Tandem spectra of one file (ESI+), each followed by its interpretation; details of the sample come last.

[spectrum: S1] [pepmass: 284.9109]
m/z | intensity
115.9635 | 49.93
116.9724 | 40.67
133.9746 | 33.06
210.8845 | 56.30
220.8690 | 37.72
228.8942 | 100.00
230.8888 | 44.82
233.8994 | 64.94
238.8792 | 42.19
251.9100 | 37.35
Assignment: Reads as inorganic or metal-containing ion. Estimated probability 0.80. Retention 652 s.

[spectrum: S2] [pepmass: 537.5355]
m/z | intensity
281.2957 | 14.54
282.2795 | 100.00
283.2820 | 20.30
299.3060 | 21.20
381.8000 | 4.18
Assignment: Tentatively N-[2-(hexadecanoylamino)ethyl]hexadecanamide, CCCCCCCCCCCCCCCC(=O)NCCNC(=O)CCCCCCCCCCCCCCC or a related isomer (C34H68N2O2, [M+H]+). Class: Fatty Acyls. This scan alone may not settle the call. Estimated probability 0.53. Retention 678 s.
Fragment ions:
  281.2957 C18H37N2+
  282.2795 C18H36NO+
  299.3060 C18H39N2O+
Ranked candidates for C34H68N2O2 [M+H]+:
  53% N-[2-(hexadecanoylamino)ethyl]hexadecanamide, CCCCCCCCCCCCCCCC(=O)NCCNC(=O)CCCCCCCCCCCCCCC
  47% none of these

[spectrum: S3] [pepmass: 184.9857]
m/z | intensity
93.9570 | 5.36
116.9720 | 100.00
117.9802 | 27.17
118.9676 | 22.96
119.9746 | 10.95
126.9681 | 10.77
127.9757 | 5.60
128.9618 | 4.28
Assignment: Reads as inorganic or metal-containing ion. Estimated probability 0.80. Retention 695 s.

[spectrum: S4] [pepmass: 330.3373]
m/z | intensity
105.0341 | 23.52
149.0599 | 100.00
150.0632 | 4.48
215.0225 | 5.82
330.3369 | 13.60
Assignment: Composition C20H44NO2+; not identified further. Retention 409 s.

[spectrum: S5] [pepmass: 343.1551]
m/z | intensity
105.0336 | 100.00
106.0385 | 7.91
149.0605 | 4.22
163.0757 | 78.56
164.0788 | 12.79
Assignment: Tentatively Di(propylene glycol) dibenzoate, CC(COCC(C)OC(=O)c1ccccc1)OC(=O)c1ccccc1 (C20H22O5, [M+H]+). Class: Benzene and substituted derivatives. Estimated probability 0.61. Retention 430 s.
Fragment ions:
  105.0336 C7H5O+
  149.0605 C9H9O2+
  163.0757 C10H11O2+
Ranked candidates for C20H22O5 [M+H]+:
  61% Di(propylene glycol) dibenzoate, CC(COCC(C)OC(=O)c1ccccc1)OC(=O)c1ccccc1
  11% 2-(2-benzoyloxypropoxy)propyl benzoate, CC(COC(=O)c1ccccc1)OCC(C)OC(=O)c1ccccc1
  10% 3-(3-benzoyloxypropoxy)propyl benzoate, O=C(OCCCOCCCOC(=O)c1ccccc1)c1ccccc1
  9% 2-(1-benzoyloxypropan-2-yloxy)propyl benzoate, CC(COC(=O)c1ccccc1)OC(C)COC(=O)c1ccccc1
  9% none of these

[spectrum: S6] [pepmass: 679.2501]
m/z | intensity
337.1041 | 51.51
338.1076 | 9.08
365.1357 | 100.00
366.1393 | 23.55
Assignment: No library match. Formula candidates: C29H43O18+ (97% of fragment height). Retention 549 s.

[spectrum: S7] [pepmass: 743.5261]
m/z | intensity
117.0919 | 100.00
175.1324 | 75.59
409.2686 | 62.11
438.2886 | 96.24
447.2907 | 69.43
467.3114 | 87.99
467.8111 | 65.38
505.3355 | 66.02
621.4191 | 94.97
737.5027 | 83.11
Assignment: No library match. Formula candidates: C48H71O6+ (76% of fragment height). Retention 621 s.

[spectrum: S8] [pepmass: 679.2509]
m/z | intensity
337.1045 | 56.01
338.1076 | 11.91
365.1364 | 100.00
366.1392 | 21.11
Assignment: C38H40NaO10+; most likely C19H20O5 as [2M+Na]+. No structure assigned. This ion alone may not settle the call. Estimated probability 0.81. Retention 385 s.

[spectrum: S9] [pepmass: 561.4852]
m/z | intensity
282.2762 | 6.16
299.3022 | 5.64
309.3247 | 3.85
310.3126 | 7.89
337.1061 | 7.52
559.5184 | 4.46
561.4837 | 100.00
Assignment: Ion formula probably C36H65O4+. This scan alone may not settle the call. Retention 596 s.

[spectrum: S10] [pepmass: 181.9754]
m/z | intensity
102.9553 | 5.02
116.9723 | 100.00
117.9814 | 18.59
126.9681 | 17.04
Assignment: Reads as inorganic or metal-containing ion. Estimated probability 0.80. Retention 641 s.

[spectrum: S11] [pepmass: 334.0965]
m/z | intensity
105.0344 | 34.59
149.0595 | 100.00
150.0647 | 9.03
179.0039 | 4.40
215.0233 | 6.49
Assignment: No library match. No confident formula. Retention 471 s.

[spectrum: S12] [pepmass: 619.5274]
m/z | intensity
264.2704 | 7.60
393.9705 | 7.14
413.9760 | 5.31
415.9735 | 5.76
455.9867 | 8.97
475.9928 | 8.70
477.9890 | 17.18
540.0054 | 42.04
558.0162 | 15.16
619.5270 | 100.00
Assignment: Ion formula probably C39H71O5+. Retention 626 s.

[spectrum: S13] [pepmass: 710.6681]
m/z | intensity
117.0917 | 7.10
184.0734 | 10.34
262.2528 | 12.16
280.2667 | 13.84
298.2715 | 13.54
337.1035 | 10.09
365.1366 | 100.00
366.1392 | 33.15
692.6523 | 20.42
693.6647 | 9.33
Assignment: Composition C44H88NO5+; not identified further. Retention 534 s.

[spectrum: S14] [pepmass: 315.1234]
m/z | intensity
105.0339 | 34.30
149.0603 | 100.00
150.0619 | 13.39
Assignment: [M+H]+ of C18H18O5; probably Diethylene glycol dibenzoate, O=C(OCCOCCOC(=O)c1ccccc1)c1ccccc1 or a near isomer. Estimated probability 0.89. Retention 607 s.
Fragment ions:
  105.0339 C7H5O+
  149.0603 C9H9O2+
Ranked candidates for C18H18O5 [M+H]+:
  42% Diethylene glycol dibenzoate, O=C(OCCOCCOC(=O)c1ccccc1)c1ccccc1
  58% none of these

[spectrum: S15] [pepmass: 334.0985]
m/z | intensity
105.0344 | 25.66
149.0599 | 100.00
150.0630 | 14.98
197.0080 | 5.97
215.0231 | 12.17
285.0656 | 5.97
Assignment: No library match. No confident formula. Retention 427 s.

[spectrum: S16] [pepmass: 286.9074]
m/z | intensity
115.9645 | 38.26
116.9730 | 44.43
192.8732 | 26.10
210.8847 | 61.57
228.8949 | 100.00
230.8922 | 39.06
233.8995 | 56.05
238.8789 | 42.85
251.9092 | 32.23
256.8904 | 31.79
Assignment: Reads as inorganic or metal-containing ion. Estimated probability 0.80. Retention 643 s.

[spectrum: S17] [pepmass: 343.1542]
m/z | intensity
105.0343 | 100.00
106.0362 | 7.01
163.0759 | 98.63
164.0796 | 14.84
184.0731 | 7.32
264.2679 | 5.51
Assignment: Tentatively Di(propylene glycol) dibenzoate, CC(COCC(C)OC(=O)c1ccccc1)OC(=O)c1ccccc1 (C20H22O5, [M+H]+). Class: Benzene and substituted derivatives. Estimated probability 0.61. Retention 527 s.
Fragment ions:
  105.0343 C7H5O+
  163.0759 C10H11O2+
Ranked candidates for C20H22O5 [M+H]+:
  61% Di(propylene glycol) dibenzoate, CC(COCC(C)OC(=O)c1ccccc1)OC(=O)c1ccccc1
  11% 2-(2-benzoyloxypropoxy)propyl benzoate, CC(COC(=O)c1ccccc1)OCC(C)OC(=O)c1ccccc1
  10% 3-(3-benzoyloxypropoxy)propyl benzoate, O=C(OCCCOCCCOC(=O)c1ccccc1)c1ccccc1
  9% 2-(1-benzoyloxypropan-2-yloxy)propyl benzoate, CC(COC(=O)c1ccccc1)OC(C)COC(=O)c1ccccc1
  9% none of these

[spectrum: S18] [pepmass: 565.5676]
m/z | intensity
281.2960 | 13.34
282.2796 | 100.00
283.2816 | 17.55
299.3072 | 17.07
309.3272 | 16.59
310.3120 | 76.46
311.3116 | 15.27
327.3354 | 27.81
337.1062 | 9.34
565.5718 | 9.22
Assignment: [M+H]+ of C36H72N2O2; probably N-[2-(hexadecanoylamino)ethyl]octadecanamide, CCCCCCCCCCCCCCCCCC(=O)NCCNC(=O)CCCCCCCCCCCCCCC or a near isomer. Class: Fatty Acyls. Estimated probability 0.73. Retention 562 s.
Fragment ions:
  281.2960 C18H37N2+
  282.2796 C18H36NO+
  299.3072 C18H39N2O+
  309.3272 C20H41N2+
  310.3120 C20H40NO+
  327.3354 C20H43N2O+
  565.5718 C36H73N2O2+ precursor
Ranked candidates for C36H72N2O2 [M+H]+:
  73% N-[2-(hexadecanoylamino)ethyl]octadecanamide, CCCCCCCCCCCCCCCCCC(=O)NCCNC(=O)CCCCCCCCCCCCCCC
  27% none of these

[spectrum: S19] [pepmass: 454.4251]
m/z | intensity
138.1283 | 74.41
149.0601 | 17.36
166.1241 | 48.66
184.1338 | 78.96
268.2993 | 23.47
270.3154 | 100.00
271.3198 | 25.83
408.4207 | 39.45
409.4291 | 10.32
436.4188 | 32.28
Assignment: Tentatively 10-(octadecylamino)-10-oxodecanoic acid, CCCCCCCCCCCCCCCCCCNC(=O)CCCCCCCCC(=O)O or a related isomer (C28H55NO3, [M+H]+). Class: Fatty Acyls. Estimated probability 0.68. Retention 554 s.
Fragment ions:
  138.1283 C9H16N+
  166.1241 C10H16NO+
  184.1338 C10H18NO2+
  268.2993 C18H38N+
  270.3154 C18H40N+
  408.4207 C27H54NO+
  436.4188 C28H54NO2+
Ranked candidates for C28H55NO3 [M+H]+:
  68% 10-(octadecylamino)-10-oxodecanoic acid, CCCCCCCCCCCCCCCCCCNC(=O)CCCCCCCCC(=O)O
  32% none of these

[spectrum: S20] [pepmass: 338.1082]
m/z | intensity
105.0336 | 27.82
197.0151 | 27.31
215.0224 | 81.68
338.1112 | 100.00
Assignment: Ion formula probably C18H18NaO5+. The selected precursor is its M+1 isotope peak. Retention 422 s.

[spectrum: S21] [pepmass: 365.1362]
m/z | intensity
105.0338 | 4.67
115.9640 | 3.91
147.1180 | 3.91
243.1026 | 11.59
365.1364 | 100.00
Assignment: Ion formula probably C22H21O5+. This scan alone may not settle the call. Estimated probability 0.82. Retention 679 s.
Fragment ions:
  105.0338 C7H5O+
  147.1180 C11H15+
  243.1026 C15H15O3+
  365.1364 C22H21O5+ precursor

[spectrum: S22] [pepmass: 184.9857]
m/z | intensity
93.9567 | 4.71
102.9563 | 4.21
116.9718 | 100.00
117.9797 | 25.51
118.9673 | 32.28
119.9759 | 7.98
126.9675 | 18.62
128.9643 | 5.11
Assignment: Reads as inorganic or metal-containing ion. Estimated probability 0.80. Retention 662 s.

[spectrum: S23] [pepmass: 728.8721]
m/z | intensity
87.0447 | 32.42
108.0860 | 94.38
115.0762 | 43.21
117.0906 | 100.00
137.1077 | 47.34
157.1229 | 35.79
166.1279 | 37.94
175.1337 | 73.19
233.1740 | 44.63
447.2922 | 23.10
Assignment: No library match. No confident formula. By mass alone: 87.0447 C4H7O2+. Retention 619 s.

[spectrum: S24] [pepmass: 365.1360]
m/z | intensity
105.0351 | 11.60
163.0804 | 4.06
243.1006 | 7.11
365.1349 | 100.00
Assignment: Tentatively Di(propylene glycol) dibenzoate, CC(COCC(C)OC(=O)c1ccccc1)OC(=O)c1ccccc1 (C20H22O5, [M+Na]+). Estimated probability 0.52. Retention 520 s.
Fragment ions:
  105.0351 C7H5O+
  365.1349 C20H22NaO5+ precursor
Ranked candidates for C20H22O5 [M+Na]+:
  52% Di(propylene glycol) dibenzoate, CC(COCC(C)OC(=O)c1ccccc1)OC(=O)c1ccccc1
  48% none of these

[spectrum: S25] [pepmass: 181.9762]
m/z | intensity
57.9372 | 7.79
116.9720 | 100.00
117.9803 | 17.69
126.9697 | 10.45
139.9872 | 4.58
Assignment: Reads as inorganic or metal-containing ion. Estimated probability 0.80. Retention 718 s.

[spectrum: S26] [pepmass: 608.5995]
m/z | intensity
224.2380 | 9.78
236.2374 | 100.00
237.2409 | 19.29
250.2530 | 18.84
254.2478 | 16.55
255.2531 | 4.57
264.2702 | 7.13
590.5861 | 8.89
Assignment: A weak lead: Cer 39:1;O2, C39H77NO3, [M+H]+. Estimated probability 0.66. Retention 656 s.
Fragment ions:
  224.2380 C15H30N+
  236.2374 C16H30N+
  250.2530 C17H32N+
  254.2478 C16H32NO+
  264.2702 C18H34N+
  590.5861 C39H76NO2+

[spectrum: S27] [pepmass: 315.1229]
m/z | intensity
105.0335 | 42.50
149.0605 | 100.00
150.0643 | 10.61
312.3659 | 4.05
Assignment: [M+H]+ of C18H18O5; probably Diethylene glycol dibenzoate, O=C(OCCOCCOC(=O)c1ccccc1)c1ccccc1 or a near isomer. Estimated probability 0.89. Retention 568 s.
Fragment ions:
  105.0335 C7H5O+
  149.0605 C9H9O2+
Ranked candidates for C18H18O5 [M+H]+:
  42% Diethylene glycol dibenzoate, O=C(OCCOCCOC(=O)c1ccccc1)c1ccccc1
  58% none of these

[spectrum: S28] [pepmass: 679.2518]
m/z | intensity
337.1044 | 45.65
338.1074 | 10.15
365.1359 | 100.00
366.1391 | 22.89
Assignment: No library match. Formula candidates: C40H39O10+ (100% of fragment height). Retention 516 s.

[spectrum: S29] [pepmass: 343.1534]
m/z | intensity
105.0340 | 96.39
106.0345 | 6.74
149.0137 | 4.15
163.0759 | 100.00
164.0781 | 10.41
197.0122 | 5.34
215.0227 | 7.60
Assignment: Tentatively Di(propylene glycol) dibenzoate, CC(COCC(C)OC(=O)c1ccccc1)OC(=O)c1ccccc1 (C20H22O5, [M+H]+). Class: Benzene and substituted derivatives. Estimated probability 0.61. Retention 461 s.
Fragment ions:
  105.0340 C7H5O+
  163.0759 C10H11O2+
Ranked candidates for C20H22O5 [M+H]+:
  61% Di(propylene glycol) dibenzoate, CC(COCC(C)OC(=O)c1ccccc1)OC(=O)c1ccccc1
  11% 2-(2-benzoyloxypropoxy)propyl benzoate, CC(COC(=O)c1ccccc1)OCC(C)OC(=O)c1ccccc1
  10% 3-(3-benzoyloxypropoxy)propyl benzoate, O=C(OCCCOCCCOC(=O)c1ccccc1)c1ccccc1
  9% 2-(1-benzoyloxypropan-2-yloxy)propyl benzoate, CC(COC(=O)c1ccccc1)OC(C)COC(=O)c1ccccc1
  9% none of these

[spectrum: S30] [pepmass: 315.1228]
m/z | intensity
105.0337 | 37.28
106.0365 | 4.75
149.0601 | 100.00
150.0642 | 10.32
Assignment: [M+H]+ of C18H18O5; probably Diethylene glycol dibenzoate, O=C(OCCOCCOC(=O)c1ccccc1)c1ccccc1 or a near isomer. Estimated probability 0.89. Retention 426 s.
Fragment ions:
  105.0337 C7H5O+
  149.0601 C9H9O2+
Ranked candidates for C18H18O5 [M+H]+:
  42% Diethylene glycol dibenzoate, O=C(OCCOCCOC(=O)c1ccccc1)c1ccccc1
  58% none of these

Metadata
Organism or sample type: Homo sapiens
Instrument: maXis
Preparation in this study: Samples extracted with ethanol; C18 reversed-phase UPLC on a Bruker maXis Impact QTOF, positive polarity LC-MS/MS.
Method: C18 RP-UPLC maXis Impact positive mode
Material: feces
Clinical group: healthy late preterm infant
